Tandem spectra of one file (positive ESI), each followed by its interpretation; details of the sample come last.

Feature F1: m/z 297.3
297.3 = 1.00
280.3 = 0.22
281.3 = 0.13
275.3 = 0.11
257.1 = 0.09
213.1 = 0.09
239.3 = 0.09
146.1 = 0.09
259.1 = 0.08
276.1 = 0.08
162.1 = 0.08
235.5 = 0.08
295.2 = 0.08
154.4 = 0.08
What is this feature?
Best ion formula, uncertain: C18H37N2O+. A better scan would help confirm this. Elutes at 196 s.

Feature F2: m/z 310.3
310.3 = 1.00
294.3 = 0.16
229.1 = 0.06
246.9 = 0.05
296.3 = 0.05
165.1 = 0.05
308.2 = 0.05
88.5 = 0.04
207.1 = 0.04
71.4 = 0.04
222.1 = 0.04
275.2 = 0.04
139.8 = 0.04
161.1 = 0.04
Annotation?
Best ion formula, uncertain: C17H37NNaO2+. Another ion of the same compound would help confirm this. Elutes at 204 s.

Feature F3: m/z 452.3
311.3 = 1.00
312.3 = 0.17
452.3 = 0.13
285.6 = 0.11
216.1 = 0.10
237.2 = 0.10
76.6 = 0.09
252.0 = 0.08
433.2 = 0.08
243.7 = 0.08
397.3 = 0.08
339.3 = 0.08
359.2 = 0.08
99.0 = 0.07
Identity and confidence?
Best ion formula, uncertain: C21H43NO7P+. A better scan would help confirm this. Elutes at 240 s.

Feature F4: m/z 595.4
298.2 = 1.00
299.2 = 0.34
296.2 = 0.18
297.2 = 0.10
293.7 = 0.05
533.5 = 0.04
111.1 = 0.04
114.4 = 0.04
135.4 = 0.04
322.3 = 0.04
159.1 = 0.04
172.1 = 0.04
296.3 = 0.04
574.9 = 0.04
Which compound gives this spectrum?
Best ion formula, uncertain: C40H55N2O2+. A better scan would help confirm this. Elutes at 262 s.

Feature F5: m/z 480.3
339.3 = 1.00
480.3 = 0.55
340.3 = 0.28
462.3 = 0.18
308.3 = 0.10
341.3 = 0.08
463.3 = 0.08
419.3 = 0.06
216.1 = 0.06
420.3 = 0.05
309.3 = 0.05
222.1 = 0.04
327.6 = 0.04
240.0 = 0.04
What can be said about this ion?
A weak lead: LPE 18:1, C23H46NO7P, [M+H]+. A better scan would help confirm this. Elutes at 322 s.

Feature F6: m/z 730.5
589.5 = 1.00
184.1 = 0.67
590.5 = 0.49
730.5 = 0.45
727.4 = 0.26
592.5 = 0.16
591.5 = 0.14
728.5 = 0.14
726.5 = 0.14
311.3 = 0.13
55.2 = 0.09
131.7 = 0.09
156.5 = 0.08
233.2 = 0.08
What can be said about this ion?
Best ion formula, uncertain: C40H77NO8P+. A better scan would help confirm this. Elutes at 526 s.

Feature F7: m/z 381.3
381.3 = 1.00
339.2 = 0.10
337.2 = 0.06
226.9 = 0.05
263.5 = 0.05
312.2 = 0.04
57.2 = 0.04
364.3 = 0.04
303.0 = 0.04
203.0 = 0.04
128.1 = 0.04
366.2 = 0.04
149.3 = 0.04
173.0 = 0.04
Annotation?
The ion is C21H42NaO4+. Another ion of the same compound would help confirm this. Elutes at 553 s.

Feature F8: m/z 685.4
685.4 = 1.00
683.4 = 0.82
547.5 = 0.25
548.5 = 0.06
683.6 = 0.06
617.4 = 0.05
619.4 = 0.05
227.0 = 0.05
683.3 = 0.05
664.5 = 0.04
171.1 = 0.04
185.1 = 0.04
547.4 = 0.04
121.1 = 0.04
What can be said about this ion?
The ion is C42H63NaO4P+. Another ion of the same compound would help confirm this. Elutes at 712 s.

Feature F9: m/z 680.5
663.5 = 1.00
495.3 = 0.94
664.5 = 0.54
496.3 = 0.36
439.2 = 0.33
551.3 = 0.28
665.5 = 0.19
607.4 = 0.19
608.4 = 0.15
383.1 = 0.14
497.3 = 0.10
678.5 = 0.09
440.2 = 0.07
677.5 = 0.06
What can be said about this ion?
Tentatively Tris(2,4-di-tert-butylphenyl)phosphate, CC(C)(C)c1ccc(OP(=O)(Oc2ccc(C(C)(C)C)cc2C(C)(C)C)Oc2ccc(C(C)(C)C)cc2C(C)(C)C)c(C(C)(C)C)c1 (C42H63O4P, [M+NH4]+). A better scan would help confirm this. Elutes at 723 s.
Chance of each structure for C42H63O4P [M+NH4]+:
  Tris(2,4-di-tert-butylphenyl)phosphate, CC(C)(C)c1ccc(OP(=O)(Oc2ccc(C(C)(C)C)cc2C(C)(C)C)Oc2ccc(C(C)(C)C)cc2C(C)(C)C)c(C(C)(C)C)c1, p=61%
  not listed, p=39%

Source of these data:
Source: Pseudomonas
Instrument: maXis
Preparation in this study: Bacterial cultures extracted with ethyl acetate or methanol; LC-MS on a maXis qTOF.
Study design: Pseudomonas isolates from human cystic fibrosis lungs were cultured and extracted with ethyl acetate or methanol for metabolomics. Controls are solvent or medium blanks. The design compares extraction solvents across isolates.
This injection: extract: methanol
Dataset: Pseudomonas Isolates HumanLung CF
